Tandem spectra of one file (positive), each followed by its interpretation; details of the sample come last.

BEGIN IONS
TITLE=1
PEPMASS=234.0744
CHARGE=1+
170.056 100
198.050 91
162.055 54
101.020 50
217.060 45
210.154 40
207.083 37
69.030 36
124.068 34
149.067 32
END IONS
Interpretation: Composition C12H12NO4+; not identified further. A better scan would help confirm this. Some main peaks are unassigned, so the spectrum may be mixed. Elutes at 1.2 min.

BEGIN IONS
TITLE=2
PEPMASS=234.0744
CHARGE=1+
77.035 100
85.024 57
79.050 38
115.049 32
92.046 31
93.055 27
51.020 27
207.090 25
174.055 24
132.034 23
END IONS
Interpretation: Ion formula probably C12H12NO4+. A better scan would help confirm this. Some main peaks are unassigned, so the spectrum may be mixed. Elutes at 1.2 min.

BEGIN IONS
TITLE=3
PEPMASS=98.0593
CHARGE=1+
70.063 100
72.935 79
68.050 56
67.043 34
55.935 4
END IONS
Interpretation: Composition C5H8NO+; not identified further. A better scan would help confirm this. Elutes at 1.2 min.

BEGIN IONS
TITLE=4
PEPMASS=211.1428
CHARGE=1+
70.064 100 C4H8N+
86.096 37 C5H12N+
58.066 20 C3H8N+
211.141 20 precursor
72.043 19 C3H6NO+
184.150 17
138.133 13
98.060 12 C5H8NO+
114.096 12
129.076 12
END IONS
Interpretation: [M+H]+ of C11H18N2O2; a weak lead is Cyclo(proline-leucine), CC(C)CC1NC(=O)C2CCCN2C1=O or something close to it. Class: Carboxylic acids and derivatives. Elutes at 1.2 min.
Candidates for C11H18N2O2 [M+H]+, with the chance of each: Cyclo(proline-leucine), CC(C)CC1NC(=O)C2CCCN2C1=O: 57%; other: 43%

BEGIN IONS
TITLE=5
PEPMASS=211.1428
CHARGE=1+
70.065 100 C4H8N+
58.066 24 C3H8N+
59.066 16
72.047 14
140.057 12
57.062 12
55.053 8 C4H7+
67.053 7 C5H7+
72.084 4
56.016 2
END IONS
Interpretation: [M+H]+ of C11H18N2O2; a weak lead is Cyclo(proline-leucine), CC(C)CC1NC(=O)C2CCCN2C1=O or something close to it. Elutes at 1.2 min.
Candidates for C11H18N2O2 [M+H]+, with the chance of each: Cyclo(proline-leucine), CC(C)CC1NC(=O)C2CCCN2C1=O: 61%; other: 39%

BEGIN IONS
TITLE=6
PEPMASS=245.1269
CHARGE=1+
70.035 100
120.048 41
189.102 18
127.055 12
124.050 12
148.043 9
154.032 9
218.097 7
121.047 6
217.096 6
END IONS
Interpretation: Ion formula probably C14H17N2O2+. A better scan would help confirm this. Elutes at 1.3 min.

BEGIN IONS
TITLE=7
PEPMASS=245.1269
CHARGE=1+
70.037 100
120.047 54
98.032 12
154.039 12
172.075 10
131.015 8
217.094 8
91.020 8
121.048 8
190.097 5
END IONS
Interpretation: Ion formula probably C14H17N2O2+. A better scan would help confirm this. Some main peaks are unassigned, so the spectrum may be mixed. Elutes at 1.3 min.

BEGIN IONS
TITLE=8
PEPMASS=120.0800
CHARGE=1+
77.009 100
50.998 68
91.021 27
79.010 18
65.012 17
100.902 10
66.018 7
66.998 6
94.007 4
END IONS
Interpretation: Ion formula probably C8H10N+. A better scan would help confirm this. Some main peaks are unassigned, so the spectrum may be mixed. Elutes at 1.3 min.

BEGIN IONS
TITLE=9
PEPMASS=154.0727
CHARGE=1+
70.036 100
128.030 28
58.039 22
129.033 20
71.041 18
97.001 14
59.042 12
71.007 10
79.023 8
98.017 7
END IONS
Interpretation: Ion formula probably C5H8N5O+. A better scan would help confirm this. Some main peaks are unassigned, so the spectrum may be mixed. Elutes at 1.3 min.

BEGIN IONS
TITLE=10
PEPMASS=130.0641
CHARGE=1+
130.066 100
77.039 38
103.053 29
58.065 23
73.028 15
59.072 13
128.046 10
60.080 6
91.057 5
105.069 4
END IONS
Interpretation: Composition C9H8N+; not identified further. Elutes at 1.3 min.

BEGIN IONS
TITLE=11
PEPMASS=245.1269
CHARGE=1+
70.065 100 C4H8N+
120.083 43
103.056 35
154.076 26
98.061 25 C5H8NO+
77.037 23 C6H5+
97.073 22
129.047 19
172.075 17 C11H10NO+ (C3H7NO lost)
104.060 17
END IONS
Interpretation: [M+H]+ of C14H16N2O2; probably cyclo(L-Phe-D-Pro), O=C1NC(Cc2ccccc2)C(=O)N2CCCC12 or a near isomer. Elutes at 1.3 min.
Candidates for C14H16N2O2 [M+H]+, with the chance of each: cyclo(L-Phe-D-Pro), O=C1NC(Cc2ccccc2)C(=O)N2CCCC12: 77%; other: 23%

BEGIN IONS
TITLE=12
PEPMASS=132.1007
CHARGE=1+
58.066 100 C3H8N+ (C3H6O2 lost)
77.039 41
51.023 21 C4H3+ (C2H11NO2 lost)
91.054 16
89.042 13
117.062 13
102.051 9
63.023 9 C5H3+ (CH11NO2 lost)
55.018 8 C3H3O+ (C3H11NO lost)
71.031 8
END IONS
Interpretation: Composition C6H14NO2+; not identified further. A better scan would help confirm this. Elutes at 1.3 min.

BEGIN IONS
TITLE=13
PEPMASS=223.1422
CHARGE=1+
56.048 100 C3H6N+
58.064 89 C3H8N+
84.043 52 C4H6NO+
67.054 47 C5H7+
55.055 34 C4H7+
98.096 34 C6H12N+
91.054 34 C7H7+
151.091 33
79.056 32
70.064 27 C4H8N+
END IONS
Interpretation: Ion formula probably C12H19N2O2+. A better scan would help confirm this. Elutes at 1.3 min.

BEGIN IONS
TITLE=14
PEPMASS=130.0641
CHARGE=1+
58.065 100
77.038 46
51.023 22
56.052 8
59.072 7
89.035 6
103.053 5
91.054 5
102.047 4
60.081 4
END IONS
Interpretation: Composition C9H8N+; not identified further. A better scan would help confirm this. Elutes at 1.3 min.

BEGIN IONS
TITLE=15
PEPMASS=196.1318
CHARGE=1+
84.044 100 C4H6NO+
107.083 17
133.097 17
56.048 11 C3H6N+
58.064 10 C3H8N+
141.134 6
108.086 5
85.046 5
109.099 4
179.103 4
END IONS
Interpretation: Composition C11H18NO2+; not identified further. A better scan would help confirm this. Elutes at 1.4 min.

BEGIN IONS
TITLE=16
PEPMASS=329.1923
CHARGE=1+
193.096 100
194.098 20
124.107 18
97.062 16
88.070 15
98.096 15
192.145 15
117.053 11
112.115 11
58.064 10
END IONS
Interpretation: Small ions: 117.053 C5H9O3+, 98.096 C6H12N+, 58.064 C3H8N+. Elutes at 1.4 min.

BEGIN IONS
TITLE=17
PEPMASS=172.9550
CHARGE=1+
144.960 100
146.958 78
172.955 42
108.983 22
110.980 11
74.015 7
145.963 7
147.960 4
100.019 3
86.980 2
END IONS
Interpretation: Reads as inorganic or metal-containing ion. Elutes at 1.4 min.

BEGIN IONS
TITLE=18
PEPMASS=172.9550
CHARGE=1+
108.984 100
74.015 88
110.981 34
75.021 20
109.987 11
146.957 8
144.961 6 C6H3Cl2+ (CO lost)
84.983 4 C4H2Cl+ (C3HClO lost)
111.985 2
50.014 2
END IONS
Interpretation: Ion formula probably C7H3Cl2O+. Elutes at 1.4 min.
Candidates for C7H4Cl2O2 [M+H-H2O]+, with the chance of each: 2,6-dichlorobenzoic acid, O=C(O)c1c(Cl)cccc1Cl: 45%; other: 55%

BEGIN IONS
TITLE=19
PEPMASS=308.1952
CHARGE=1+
308.199 100 precursor
196.132 19 C11H18NO2+
58.064 14 C3H8N+
86.060 9 C4H8NO+
84.042 5
280.203 4 C15H26N3O2+ (CO lost)
153.098 4
197.137 2
241.144 2
140.036 1
END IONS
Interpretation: Ion formula probably C16H26N3O3+. Elutes at 1.5 min.

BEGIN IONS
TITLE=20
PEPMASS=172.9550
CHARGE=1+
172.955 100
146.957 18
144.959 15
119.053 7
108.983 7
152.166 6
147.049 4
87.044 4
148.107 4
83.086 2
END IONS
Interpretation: Ion formula probably C7H3Cl2O+. Possibly formed in the source. Elutes at 1.5 min.

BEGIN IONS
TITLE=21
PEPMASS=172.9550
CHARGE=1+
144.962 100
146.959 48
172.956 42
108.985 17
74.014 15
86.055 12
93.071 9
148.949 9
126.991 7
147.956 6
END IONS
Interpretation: Reads as inorganic or metal-containing ion. Elutes at 1.5 min.

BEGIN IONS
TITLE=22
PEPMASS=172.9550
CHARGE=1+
74.015 100
108.984 88
110.982 68
75.022 24
91.057 18
84.983 18 C4H2Cl+ (C3HClO lost)
87.048 18
111.985 16
109.986 15
146.957 14
END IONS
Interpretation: Ion formula probably C7H3Cl2O+. Possibly formed in the source. Elutes at 1.5 min.

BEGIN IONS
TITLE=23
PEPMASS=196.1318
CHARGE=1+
168.139 100 C10H18NO+ (CO lost)
196.132 41 precursor
125.132 39 C9H17+ (C2HNO2 lost)
69.069 35 C5H9+
154.086 30 C8H12NO2+ (C3H6 lost)
84.044 29 C4H6NO+
135.113 18
83.087 11 C6H11+
154.157 9
105.036 9
END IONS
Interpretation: Ion formula probably C11H18NO2+. Elutes at 1.5 min.

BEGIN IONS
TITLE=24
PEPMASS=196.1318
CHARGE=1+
69.069 100 C5H9+
83.084 62 C6H11+
84.044 36 C4H6NO+
125.133 29 C9H17+ (C2HNO2 lost)
154.157 28
70.072 26
59.048 25 C3H7O+
55.055 25 C4H7+
170.091 22
84.091 18
END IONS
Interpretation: Ion formula probably C11H18NO2+. Elutes at 1.5 min.

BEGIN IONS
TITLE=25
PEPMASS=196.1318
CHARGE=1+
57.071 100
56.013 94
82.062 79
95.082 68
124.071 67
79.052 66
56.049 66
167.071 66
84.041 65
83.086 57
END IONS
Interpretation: Ion formula probably C11H18NO2+. Some main peaks are unassigned, so the spectrum may be mixed. Elutes at 1.5 min.

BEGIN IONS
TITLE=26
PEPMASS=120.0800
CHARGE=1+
77.037 100
51.022 60 C4H3+ (C4H7N lost)
65.037 36 C5H5+ (C3H5N lost)
91.053 21 C7H7+ (CH3N lost)
52.018 12 C3H2N+ (C5H8 lost)
67.030 11
118.063 9
53.039 8 C4H5+ (C4H5N lost)
67.053 8 C5H7+ (C3H3N lost)
78.040 7
END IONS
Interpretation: Composition C8H10N+; not identified further. A better scan would help confirm this. Elutes at 1.5 min.

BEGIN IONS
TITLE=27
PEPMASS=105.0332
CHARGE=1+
77.038 100 C6H5+ (CO lost)
51.022 36 C4H3+ (C3H2O lost)
78.040 19
91.053 4
105.032 4 precursor
53.037 2
79.053 2
67.039 1
END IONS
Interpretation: Ion formula probably C7H5O+. A better scan would help confirm this. Elutes at 1.5 min.

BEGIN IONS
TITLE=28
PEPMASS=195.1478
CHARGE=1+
58.065 100 C3H8N+
55.054 79 C4H7+
68.049 20 C4H6N+
56.060 11
77.038 8 C6H5+
137.074 7
115.056 6
154.058 6
123.993 5
124.070 4
END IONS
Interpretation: Ion formula probably C11H19N2O+. Elutes at 1.5 min.

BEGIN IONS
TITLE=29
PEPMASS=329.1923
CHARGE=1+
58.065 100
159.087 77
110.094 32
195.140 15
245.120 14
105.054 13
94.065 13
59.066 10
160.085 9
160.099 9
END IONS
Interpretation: Small ions: 105.054 C4H9O3+, 58.065 C3H8N+. Elutes at 1.5 min.

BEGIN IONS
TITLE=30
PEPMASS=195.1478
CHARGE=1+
58.065 100 C3H8N+
68.050 78 C4H6N+
55.055 59 C4H7+
152.057 39
82.063 18
69.067 17
69.037 17
56.049 15 C3H6N+
127.061 14
95.084 12 C7H11+
END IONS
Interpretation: Ion formula probably C11H19N2O+. Elutes at 1.6 min.

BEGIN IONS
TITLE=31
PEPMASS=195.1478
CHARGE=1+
68.049 100 C4H6N+
110.095 40 C7H12N+ (C4H7NO lost)
69.068 24 C5H9+
58.063 10 C3H8N+
55.053 8 C4H7+
83.084 6 C6H11+
84.045 5 C4H6NO+
93.072 4
111.099 4
69.051 4
END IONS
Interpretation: Ion formula probably C11H19N2O+. Elutes at 1.6 min.

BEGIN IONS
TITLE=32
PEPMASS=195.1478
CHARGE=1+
68.049 100 C4H6N+
55.055 71 C4H7+
69.069 53 C5H9+
56.055 26
125.066 23
77.039 22 C6H5+
69.051 21
80.045 20
110.070 16
84.044 11 C4H6NO+
END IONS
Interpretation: Ion formula probably C11H19N2O+. Elutes at 1.6 min.

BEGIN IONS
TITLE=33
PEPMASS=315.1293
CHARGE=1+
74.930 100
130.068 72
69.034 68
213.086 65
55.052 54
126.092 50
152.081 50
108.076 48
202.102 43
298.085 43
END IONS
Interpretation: Small ions: 126.092 C7H12NO+. Elutes at 1.6 min.

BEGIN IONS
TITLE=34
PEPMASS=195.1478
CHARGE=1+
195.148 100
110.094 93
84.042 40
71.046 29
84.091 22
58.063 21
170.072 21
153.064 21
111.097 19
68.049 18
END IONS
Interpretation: Ion formula probably C11H19N2O+. A better scan would help confirm this. Some main peaks are unassigned, so the spectrum may be mixed. Elutes at 1.6 min.

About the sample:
Species: Antarctic bacteria
Instrument: Agilent QTOF
Treatment: sodium nitroprusside (SNP)
Project: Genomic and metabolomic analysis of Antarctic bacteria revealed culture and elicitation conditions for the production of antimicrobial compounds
Tags: Metabolome, Antarctic, Bacteria
